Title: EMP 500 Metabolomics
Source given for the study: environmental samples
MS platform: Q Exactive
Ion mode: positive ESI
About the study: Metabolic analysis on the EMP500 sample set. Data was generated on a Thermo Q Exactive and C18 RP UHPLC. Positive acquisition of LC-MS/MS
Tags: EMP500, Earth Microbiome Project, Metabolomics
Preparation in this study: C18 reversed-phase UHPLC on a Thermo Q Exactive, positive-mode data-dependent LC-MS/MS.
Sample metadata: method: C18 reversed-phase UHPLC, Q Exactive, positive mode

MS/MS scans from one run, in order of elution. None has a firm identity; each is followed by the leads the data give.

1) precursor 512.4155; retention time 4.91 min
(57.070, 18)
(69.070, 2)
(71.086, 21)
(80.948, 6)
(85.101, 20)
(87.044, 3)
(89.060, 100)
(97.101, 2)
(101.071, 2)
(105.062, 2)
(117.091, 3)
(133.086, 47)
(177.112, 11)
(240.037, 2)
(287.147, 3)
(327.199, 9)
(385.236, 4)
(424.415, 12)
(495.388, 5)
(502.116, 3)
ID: Tentatively Dodecylheptaglycol, CCCCCCCCCCCCOCCOCCOCCOCCOCCOCCOCCO or a related isomer (C26H54O8, [M+NH4]+). Likely class: Organooxygen compounds.
Peaks: m/z 495.388 C26H55O8+ loss of NH3; m/z 327.199 C14H31O8+; m/z 177.112 C8H17O4+; m/z 133.086 C6H13O3+; m/z 89.060 C4H9O2+; m/z 85.101 C6H13+; m/z 71.086 C5H11+; m/z 57.070 C4H9+
Ranked candidates for C26H54O8 [M+NH4]+: Dodecylheptaglycol, CCCCCCCCCCCCOCCOCCOCCOCCOCCOCCOCCO: 52%; none of these: 48%

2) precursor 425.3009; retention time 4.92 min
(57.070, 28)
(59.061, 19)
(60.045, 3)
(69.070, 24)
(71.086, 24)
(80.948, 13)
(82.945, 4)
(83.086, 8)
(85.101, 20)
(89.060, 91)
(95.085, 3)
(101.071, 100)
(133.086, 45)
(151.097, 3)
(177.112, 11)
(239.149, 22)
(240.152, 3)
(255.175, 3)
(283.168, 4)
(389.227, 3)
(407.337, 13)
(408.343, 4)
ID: Best ion formula, uncertain: C26H42NaO3+. This ion alone may not settle the call.
Peaks: m/z 283.168 C17H24NaO2+; m/z 85.101 C6H13+; m/z 83.086 C6H11+; m/z 71.086 C5H11+; m/z 69.070 C5H9+; m/z 57.070 C4H9+

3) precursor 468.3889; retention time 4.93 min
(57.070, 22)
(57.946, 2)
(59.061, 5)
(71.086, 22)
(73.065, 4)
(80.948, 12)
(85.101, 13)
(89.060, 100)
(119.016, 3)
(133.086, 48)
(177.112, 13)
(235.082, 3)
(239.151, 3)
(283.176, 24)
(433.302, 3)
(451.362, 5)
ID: Tentatively Hexaethylene glycol monododecyl ether, CCCCCCCCCCCCOCCOCCOCCOCCOCCOCCO or a related isomer (C24H50O7, [M+NH4]+). Likely class: Organooxygen compounds.
Peaks: m/z 451.362 C24H51O7+ loss of NH3; m/z 283.176 C12H27O7+; m/z 85.101 C6H13+; m/z 71.086 C5H11+; m/z 57.070 C4H9+
Ranked candidates for C24H50O7 [M+NH4]+: Hexaethylene glycol monododecyl ether, CCCCCCCCCCCCOCCOCCOCCOCCOCCOCCO: 55%; none of these: 45%

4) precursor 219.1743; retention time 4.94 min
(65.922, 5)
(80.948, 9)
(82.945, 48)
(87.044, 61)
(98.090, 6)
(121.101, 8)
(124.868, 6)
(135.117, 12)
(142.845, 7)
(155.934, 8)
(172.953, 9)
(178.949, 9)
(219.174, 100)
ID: Ion formula C15H23O+; adduct and structure open. This scan alone may not settle the call.

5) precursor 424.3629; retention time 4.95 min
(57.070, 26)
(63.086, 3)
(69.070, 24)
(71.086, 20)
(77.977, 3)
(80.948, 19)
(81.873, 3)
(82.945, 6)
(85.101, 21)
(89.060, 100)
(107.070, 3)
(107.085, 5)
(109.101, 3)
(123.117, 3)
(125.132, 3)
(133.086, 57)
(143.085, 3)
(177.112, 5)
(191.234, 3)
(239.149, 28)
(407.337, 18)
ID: Tentatively Laureth-5, CCCCCCCCCCCCOCCOCCOCCOCCOCCO or a related isomer (C22H46O6, [M+NH4]+). Likely class: Organooxygen compounds.
Peaks: m/z 407.337 C22H47O6+ loss of NH3; m/z 239.149 C10H23O6+; m/z 107.085 C8H11+; m/z 85.101 C6H13+; m/z 71.086 C5H11+; m/z 69.070 C5H9+; m/z 57.070 C4H9+
Ranked candidates for C22H46O6 [M+NH4]+: Laureth-5, CCCCCCCCCCCCOCCOCCOCCOCCOCCO: 67%; CCCCCC(C)CCCCCOCCOCCOCCOCCOCCO: 7%; CCCCCCCCC(C)CCOCCOCCOCCOCCOCCO: 6%; CCCCCCC(C)CCCCOCCOCCOCCOCCOCCO: 3%; none of these: 17%

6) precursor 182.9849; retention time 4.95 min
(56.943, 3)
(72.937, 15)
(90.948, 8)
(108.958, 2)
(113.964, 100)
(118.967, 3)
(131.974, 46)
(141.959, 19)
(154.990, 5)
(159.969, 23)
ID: Likely inorganic or metal-containing ion.

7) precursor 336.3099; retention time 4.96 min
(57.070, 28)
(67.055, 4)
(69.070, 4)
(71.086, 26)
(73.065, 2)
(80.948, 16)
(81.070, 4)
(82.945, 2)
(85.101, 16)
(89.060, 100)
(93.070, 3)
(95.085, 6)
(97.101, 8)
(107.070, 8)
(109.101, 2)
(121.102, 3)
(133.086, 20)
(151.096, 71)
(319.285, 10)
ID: Likely Triethylene Glycol Monododecyl Ether, CCCCCCCCCCCCOCCOCCOCCO or a close isomer (C18H38O4, [M+NH4]+). Likely class: Organooxygen compounds.
Peaks: m/z 319.285 C18H39O4+ loss of NH3; m/z 151.096 C6H15O4+; m/z 107.070 C4H11O3+; m/z 97.101 C7H13+; m/z 95.085 C7H11+; m/z 85.101 C6H13+; m/z 71.086 C5H11+; m/z 69.070 C5H9+; m/z 67.055 C5H7+; m/z 57.070 C4H9+
Ranked candidates for C18H38O4 [M+NH4]+: Triethylene Glycol Monododecyl Ether, CCCCCCCCCCCCOCCOCCOCCO: 78%; 2-[2-[2-(10-methylundecoxy)ethoxy]ethoxy]ethanol, CC(C)CCCCCCCCCOCCOCCOCCO: 3%; none of these: 19%

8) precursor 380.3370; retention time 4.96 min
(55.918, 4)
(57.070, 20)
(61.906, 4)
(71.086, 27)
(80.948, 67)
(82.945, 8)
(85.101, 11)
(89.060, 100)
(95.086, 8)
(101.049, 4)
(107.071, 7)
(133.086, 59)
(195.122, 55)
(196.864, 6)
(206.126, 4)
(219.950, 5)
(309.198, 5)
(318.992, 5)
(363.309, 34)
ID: Tentatively 3,6,9,12-Tetraoxatetracosan-1-ol, CCCCCCCCCCCCOCCOCCOCCOCCO or a related isomer (C20H42O5, [M+NH4]+). Likely class: Organooxygen compounds.
Peaks: m/z 363.309 C20H43O5+ loss of NH3; m/z 195.122 C8H19O5+; m/z 107.071 C4H11O3+; m/z 95.086 C7H11+; m/z 85.101 C6H13+; m/z 71.086 C5H11+; m/z 57.070 C4H9+
Ranked candidates for C20H42O5 [M+NH4]+: 3,6,9,12-Tetraoxatetracosan-1-ol, CCCCCCCCCCCCOCCOCCOCCOCCO: 50%; 2-[2-[2-(2-dodecan-2-yloxyethoxy)ethoxy]ethoxy]ethanol, CCCCCCCCCCC(C)OCCOCCOCCOCCO: 18%; 2-[2-[2-(2-dodecan-3-yloxyethoxy)ethoxy]ethoxy]ethanol, CCCCCCCCCC(CC)OCCOCCOCCOCCO: 4%; none of these: 28%

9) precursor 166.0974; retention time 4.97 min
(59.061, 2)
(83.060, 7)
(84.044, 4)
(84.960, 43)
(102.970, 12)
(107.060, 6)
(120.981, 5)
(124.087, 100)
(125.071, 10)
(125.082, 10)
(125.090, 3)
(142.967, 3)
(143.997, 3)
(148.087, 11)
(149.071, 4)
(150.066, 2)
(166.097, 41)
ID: Best ion formula, uncertain: C8H12N3O+.
Peaks: m/z 166.097 C8H12N3O+ precursor; m/z 148.087 C8H10N3+ loss of H2O; m/z 125.071 C6H9N2O+ loss of C2H3N; m/z 124.087 C6H10N3+ loss of C2H2O; m/z 107.060 C6H7N2+ loss of C2H5NO; m/z 84.044 C4H6NO+ loss of C4H6N2; m/z 83.060 C4H7N2+ loss of C4H5NO
Ranked candidates for C8H11N3O [M+H]+: N-(4,6-dimethylpyrimidin-2-yl)acetamide, CC(=O)Nc1nc(C)cc(C)n1: 4%; 1-(4,6-dimethyl-1,3,5-triazin-2-yl)propan-2-one, CC(=O)Cc1nc(C)nc(C)n1: 3%; N-(2,6-dimethylpyrimidin-4-yl)acetamide, CC(=O)Nc1cc(C)nc(C)n1 (in silico): 3%; none of these: 90%

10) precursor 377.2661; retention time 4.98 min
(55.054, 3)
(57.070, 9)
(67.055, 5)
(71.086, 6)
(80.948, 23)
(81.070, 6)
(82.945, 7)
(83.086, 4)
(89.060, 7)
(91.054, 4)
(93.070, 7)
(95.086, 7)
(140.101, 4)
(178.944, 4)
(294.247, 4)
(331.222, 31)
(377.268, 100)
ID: Ion formula C23H37O4+; adduct and structure open. This scan alone may not settle the call.

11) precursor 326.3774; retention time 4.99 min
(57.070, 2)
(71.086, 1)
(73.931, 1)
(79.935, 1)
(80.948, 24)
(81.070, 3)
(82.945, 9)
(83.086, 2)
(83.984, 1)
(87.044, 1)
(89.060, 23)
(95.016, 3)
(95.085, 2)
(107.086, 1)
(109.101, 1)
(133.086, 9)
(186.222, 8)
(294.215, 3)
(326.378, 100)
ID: Best ion formula, uncertain: C22H48N+.

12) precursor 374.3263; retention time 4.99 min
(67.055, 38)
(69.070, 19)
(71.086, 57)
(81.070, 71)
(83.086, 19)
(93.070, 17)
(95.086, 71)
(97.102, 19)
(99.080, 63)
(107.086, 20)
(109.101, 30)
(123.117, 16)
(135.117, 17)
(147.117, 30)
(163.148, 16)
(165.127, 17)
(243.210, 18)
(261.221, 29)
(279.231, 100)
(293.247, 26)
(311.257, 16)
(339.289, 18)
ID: C21H44NO4+; most likely C21H40O4 as [M+NH4]+. No structure assigned.
Peaks: m/z 339.289 C21H39O3+ loss of H2O + NH3; m/z 311.257 C19H35O3+ loss of C2H9NO; m/z 293.247 C19H33O2+ loss of C2H11NO2; m/z 279.231 C18H31O2+ loss of C3H13NO2; m/z 261.221 C18H29O+; m/z 243.210 C18H27+; m/z 165.127 C11H17O+; m/z 163.148 C12H19+; m/z 147.117 C11H15+; m/z 135.117 C10H15+; m/z 123.117 C9H15+; m/z 109.101 C8H13+; m/z 107.086 C8H11+; m/z 99.080 C6H11O+; m/z 97.102 C7H13+; m/z 95.086 C7H11+; m/z 93.070 C7H9+; m/z 83.086 C6H11+; m/z 81.070 C6H9+; m/z 71.086 C5H11+; m/z 69.070 C5H9+; m/z 67.055 C5H7+

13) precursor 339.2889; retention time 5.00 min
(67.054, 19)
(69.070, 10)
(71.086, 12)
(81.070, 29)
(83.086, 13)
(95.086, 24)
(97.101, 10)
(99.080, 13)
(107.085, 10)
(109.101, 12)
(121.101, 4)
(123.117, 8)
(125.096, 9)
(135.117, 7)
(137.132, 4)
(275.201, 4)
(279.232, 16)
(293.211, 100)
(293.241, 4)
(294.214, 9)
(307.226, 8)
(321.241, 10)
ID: Ion formula C21H39O3+; adduct and structure open.
Peaks: m/z 279.232 C18H31O2+ loss of C3H8O; m/z 137.132 C10H17+; m/z 135.117 C10H15+; m/z 125.096 C8H13O+; m/z 123.117 C9H15+; m/z 121.101 C9H13+; m/z 109.101 C8H13+; m/z 107.085 C8H11+; m/z 99.080 C6H11O+; m/z 97.101 C7H13+; m/z 95.086 C7H11+; m/z 83.086 C6H11+; m/z 81.070 C6H9+; m/z 71.086 C5H11+; m/z 69.070 C5H9+; m/z 67.054 C5H7+

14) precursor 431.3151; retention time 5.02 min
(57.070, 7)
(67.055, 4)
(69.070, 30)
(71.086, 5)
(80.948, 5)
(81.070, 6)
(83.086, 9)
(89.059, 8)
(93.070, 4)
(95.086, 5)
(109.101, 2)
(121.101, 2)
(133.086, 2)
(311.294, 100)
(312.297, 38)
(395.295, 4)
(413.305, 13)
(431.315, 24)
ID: Best ion formula, uncertain: C25H44NaO4+.
Peaks: m/z 431.315 C25H44NaO4+ precursor; m/z 413.305 C25H42NaO3+ loss of H2O; m/z 311.294 C20H39O2+; m/z 95.086 C7H11+; m/z 93.070 C7H9+; m/z 83.086 C6H11+; m/z 81.070 C6H9+; m/z 71.086 C5H11+; m/z 69.070 C5H9+; m/z 57.070 C4H9+

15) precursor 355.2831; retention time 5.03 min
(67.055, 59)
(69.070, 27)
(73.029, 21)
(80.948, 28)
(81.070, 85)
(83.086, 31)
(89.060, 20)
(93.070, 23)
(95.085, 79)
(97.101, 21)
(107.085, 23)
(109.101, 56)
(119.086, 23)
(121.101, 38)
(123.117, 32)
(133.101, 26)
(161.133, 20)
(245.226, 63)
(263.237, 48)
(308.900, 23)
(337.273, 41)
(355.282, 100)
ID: C21H39O4+; most likely C21H38O4 as [M+H]+. No structure assigned.
Peaks: m/z 355.282 C21H39O4+ precursor; m/z 337.273 C21H37O3+ loss of H2O; m/z 263.237 C18H31O+ loss of C3H8O3; m/z 245.226 C18H29+; m/z 161.133 C12H17+; m/z 133.101 C10H13+; m/z 123.117 C9H15+; m/z 121.101 C9H13+; m/z 119.086 C9H11+; m/z 109.101 C8H13+; m/z 107.085 C8H11+; m/z 97.101 C7H13+; m/z 95.085 C7H11+; m/z 93.070 C7H9+; m/z 83.086 C6H11+; m/z 81.070 C6H9+; m/z 73.029 C3H5O2+; m/z 69.070 C5H9+; m/z 67.055 C5H7+
